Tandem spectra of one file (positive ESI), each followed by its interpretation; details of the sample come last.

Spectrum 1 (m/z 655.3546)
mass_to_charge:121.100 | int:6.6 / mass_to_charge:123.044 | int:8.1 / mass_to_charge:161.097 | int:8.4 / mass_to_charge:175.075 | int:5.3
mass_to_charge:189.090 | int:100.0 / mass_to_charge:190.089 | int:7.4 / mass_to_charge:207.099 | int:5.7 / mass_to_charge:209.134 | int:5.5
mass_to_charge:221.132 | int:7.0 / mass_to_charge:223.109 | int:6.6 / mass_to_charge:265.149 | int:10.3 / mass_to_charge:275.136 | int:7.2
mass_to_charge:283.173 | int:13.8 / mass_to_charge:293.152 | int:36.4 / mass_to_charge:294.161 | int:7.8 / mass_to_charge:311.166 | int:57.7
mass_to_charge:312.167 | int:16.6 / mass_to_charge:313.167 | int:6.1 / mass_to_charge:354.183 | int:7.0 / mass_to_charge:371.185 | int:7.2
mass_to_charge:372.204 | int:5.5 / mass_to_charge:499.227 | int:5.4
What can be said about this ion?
Small ions: 123.044 C7H7O2+. No formula scored well. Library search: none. It comes off at 9.3 min.

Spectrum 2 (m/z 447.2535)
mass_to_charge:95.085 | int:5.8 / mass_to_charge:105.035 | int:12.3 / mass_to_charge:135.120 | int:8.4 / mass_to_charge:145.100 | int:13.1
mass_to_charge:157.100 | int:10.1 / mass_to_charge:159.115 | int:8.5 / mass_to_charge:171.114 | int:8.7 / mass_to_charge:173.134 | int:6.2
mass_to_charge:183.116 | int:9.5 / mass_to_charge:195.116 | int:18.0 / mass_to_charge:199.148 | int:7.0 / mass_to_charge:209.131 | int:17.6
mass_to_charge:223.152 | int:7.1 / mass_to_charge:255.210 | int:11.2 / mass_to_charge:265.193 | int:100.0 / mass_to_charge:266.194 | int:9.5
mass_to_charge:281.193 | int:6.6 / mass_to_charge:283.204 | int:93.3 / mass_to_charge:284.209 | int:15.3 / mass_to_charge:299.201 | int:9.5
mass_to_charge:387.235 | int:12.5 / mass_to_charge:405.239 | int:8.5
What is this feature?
Small ions: 157.100 C12H13+, 145.100 C11H13+, 95.085 C7H11+. No formula scored well. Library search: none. It comes off at 9.4 min.

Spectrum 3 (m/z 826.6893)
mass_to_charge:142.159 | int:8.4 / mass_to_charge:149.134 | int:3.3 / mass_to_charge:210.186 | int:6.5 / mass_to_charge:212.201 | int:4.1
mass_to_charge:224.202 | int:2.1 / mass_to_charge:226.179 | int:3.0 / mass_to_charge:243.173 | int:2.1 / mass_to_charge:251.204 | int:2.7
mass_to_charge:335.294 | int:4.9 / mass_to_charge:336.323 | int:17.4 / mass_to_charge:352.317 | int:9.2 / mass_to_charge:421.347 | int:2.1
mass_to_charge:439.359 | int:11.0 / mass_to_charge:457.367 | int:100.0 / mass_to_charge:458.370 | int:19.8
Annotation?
Tentative composition C52H92NO6+. It comes off at 9.4 min.
Fragment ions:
  142.159 = C9H20N+
  335.294 = C22H39O2+
  336.323 = C22H42NO+
  352.317 = C22H42NO2+
  457.367 = C30H49O3+

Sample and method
Organism: Euphorbia lathyris
Mass spectrometer: Maxis II q-TOF
Preparation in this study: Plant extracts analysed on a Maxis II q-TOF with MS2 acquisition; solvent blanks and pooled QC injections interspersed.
Project: Various plant parts
Keywords: Euphorbia, LC-MS
